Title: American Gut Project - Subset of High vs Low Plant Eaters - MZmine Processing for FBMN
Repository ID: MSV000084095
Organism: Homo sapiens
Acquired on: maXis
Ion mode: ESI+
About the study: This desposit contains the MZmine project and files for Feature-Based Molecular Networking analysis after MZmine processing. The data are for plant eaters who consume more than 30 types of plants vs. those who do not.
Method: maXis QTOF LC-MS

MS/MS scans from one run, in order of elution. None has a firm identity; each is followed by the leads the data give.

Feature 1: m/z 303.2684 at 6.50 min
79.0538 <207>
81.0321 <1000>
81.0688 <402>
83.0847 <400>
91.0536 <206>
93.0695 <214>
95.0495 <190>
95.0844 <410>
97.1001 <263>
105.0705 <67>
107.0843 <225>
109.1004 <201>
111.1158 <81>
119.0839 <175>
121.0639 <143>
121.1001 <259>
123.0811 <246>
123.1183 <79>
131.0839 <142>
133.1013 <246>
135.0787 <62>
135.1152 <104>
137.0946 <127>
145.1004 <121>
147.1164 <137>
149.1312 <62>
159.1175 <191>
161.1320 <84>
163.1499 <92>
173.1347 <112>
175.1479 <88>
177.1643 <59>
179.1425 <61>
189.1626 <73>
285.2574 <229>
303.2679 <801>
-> Neutral losses: H2O to 285.2574. Composition C21H35O+; not identified further. (p = 1.00).
Chance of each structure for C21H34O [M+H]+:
2-[(8Z,11Z)-heptadeca-8,11-dienyl]furan, CCCCCC=CCC=CCCCCCCCc1ccco1: 11%
none of these: 89%

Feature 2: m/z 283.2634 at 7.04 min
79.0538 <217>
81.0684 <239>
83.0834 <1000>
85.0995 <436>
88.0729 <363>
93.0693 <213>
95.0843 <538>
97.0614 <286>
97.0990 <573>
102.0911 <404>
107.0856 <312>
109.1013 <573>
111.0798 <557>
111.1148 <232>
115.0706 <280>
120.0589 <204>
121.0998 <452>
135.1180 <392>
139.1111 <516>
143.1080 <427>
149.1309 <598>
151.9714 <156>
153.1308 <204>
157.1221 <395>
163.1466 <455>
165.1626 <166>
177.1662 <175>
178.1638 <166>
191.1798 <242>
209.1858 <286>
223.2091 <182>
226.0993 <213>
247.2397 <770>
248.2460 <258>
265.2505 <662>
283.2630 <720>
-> Composition C18H35O2+; not identified further. This scan alone may not settle the call.

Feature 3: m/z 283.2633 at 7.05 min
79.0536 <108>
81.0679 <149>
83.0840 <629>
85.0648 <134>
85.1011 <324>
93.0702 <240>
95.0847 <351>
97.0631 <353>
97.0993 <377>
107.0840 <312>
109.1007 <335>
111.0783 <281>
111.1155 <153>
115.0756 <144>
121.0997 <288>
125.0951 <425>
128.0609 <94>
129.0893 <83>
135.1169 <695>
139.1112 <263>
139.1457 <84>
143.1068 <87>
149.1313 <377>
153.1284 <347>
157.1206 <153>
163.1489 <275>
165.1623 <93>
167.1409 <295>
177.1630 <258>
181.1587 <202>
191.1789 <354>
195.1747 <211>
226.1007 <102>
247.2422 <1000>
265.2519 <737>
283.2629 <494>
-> Neutral losses: H2O to 265.2519, 2 H2O to 247.2422. Composition C18H35O2+; not identified further. This scan alone may not settle the call.

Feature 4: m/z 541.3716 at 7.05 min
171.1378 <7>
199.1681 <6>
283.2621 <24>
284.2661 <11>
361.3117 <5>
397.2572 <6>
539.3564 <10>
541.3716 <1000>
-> [M+Na]+ of C28H54O8; a weak lead is CCCCCCCCCCCCCCCCCC(=O)OCCOCCOCCOCCOCC(=O)O or something close to it. This scan alone may not settle the call. (p = 0.68).
Chance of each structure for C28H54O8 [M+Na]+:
CCCCCCCCCCCCCCCCCC(=O)OCCOCCOCCOCCOCC(=O)O: 68%
none of these: 32%

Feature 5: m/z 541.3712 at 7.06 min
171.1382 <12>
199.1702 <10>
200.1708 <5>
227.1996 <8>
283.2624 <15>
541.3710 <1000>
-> [M+Na]+ of C28H54O8; probably CCCCCCCCCCCCCCCCCC(=O)OCCOCCOCCOCCOCC(=O)O or a near isomer. Likely class: Carboxylic acids and derivatives. This scan alone may not settle the call. (p = 0.70).
Chance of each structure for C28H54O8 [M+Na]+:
CCCCCCCCCCCCCCCCCC(=O)OCCOCCOCCOCCOCC(=O)O: 70%
none of these: 30%

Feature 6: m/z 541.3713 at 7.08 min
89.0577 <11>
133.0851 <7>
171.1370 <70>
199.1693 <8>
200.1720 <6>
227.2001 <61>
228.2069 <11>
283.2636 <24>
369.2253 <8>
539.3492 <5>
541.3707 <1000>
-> [M+Na]+ of C28H54O8; probably CCCCCCCCCCCCCCCCCC(=O)OCCOCCOCCOCCOCC(=O)O or a near isomer. Likely class: Carboxylic acids and derivatives. This scan alone may not settle the call. (p = 0.70).
Chance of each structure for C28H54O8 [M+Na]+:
CCCCCCCCCCCCCCCCCC(=O)OCCOCCOCCOCCOCC(=O)O: 70%
none of these: 30%

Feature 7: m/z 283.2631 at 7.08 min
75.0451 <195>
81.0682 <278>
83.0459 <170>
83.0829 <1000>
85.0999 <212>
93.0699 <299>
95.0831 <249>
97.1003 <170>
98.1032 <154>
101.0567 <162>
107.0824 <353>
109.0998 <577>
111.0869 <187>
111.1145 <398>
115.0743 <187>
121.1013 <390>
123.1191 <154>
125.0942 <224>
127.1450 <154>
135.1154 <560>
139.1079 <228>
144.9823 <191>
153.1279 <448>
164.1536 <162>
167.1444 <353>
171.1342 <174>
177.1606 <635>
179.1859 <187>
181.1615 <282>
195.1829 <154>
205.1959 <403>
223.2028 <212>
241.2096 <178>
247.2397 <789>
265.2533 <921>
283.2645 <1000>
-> Low-mass fragments fit 97.1003 C7H13+. No confident formula. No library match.

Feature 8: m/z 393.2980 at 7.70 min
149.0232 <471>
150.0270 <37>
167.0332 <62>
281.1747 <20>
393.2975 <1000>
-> C22H42NaO4+; most likely C22H42O4 as [M+Na]+. No structure assigned.

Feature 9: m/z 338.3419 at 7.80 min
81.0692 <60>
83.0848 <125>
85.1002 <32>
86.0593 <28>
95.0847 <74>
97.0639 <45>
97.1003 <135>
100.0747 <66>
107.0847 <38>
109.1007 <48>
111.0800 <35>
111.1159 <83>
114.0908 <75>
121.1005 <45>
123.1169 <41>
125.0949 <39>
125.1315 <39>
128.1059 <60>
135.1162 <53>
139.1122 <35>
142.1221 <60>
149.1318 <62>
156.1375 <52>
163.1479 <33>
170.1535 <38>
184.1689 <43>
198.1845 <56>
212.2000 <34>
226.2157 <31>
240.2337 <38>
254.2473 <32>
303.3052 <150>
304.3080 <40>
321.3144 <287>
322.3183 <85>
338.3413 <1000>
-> Neutral losses: NH3 to 321.3144. Tentatively the lipid FA 22:1 amide (C22H43NO, [M+H]+). (p = 0.50)

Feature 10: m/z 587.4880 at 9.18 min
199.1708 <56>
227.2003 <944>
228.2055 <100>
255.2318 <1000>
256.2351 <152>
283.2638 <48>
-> Best ion formula, uncertain: C34H67O7+. (p = 0.90)

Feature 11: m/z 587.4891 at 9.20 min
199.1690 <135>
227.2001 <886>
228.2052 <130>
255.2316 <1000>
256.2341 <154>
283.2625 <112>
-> Best ion formula, uncertain: C34H67O7+. (p = 0.90)

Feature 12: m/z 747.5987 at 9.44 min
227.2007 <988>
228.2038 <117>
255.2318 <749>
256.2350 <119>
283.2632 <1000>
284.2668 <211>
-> Best ion formula, uncertain: C42H83O10+.

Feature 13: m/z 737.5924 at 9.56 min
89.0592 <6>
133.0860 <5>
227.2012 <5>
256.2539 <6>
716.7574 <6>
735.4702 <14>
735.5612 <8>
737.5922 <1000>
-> Best ion formula, uncertain: C44H81O8+.

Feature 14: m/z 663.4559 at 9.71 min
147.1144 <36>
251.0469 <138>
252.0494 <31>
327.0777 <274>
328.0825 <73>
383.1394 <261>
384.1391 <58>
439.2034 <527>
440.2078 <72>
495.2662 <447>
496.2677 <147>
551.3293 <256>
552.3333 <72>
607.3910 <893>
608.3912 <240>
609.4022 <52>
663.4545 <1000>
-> Neutral losses: C4H8 to 607.3910. Composition C42H64O4P+; not identified further.

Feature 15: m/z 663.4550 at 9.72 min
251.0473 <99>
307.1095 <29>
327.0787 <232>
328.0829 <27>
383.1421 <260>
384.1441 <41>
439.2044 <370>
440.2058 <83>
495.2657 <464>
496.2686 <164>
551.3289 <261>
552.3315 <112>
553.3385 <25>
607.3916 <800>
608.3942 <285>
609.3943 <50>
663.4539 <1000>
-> Neutral losses: C4H8 to 607.3916. Composition C42H64O4P+; not identified further.

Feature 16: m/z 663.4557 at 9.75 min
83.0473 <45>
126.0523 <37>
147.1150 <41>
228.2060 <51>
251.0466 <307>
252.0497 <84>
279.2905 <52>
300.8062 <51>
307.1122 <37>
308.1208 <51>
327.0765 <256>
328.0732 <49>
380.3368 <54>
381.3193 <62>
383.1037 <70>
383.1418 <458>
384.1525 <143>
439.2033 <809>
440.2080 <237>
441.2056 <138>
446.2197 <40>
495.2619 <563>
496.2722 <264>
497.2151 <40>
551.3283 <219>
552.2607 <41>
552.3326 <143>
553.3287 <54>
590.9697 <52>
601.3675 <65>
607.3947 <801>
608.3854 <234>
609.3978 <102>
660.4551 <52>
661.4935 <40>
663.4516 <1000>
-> [M+H]+ of C42H63O4P, probably Tris(2,4-di-tert-butylphenyl)phosphate, CC(C)(C)c1ccc(OP(=O)(Oc2ccc(C(C)(C)C)cc2C(C)(C)C)Oc2ccc(C(C)(C)C)cc2C(C)(C)C)c(C(C)(C)C)c1.
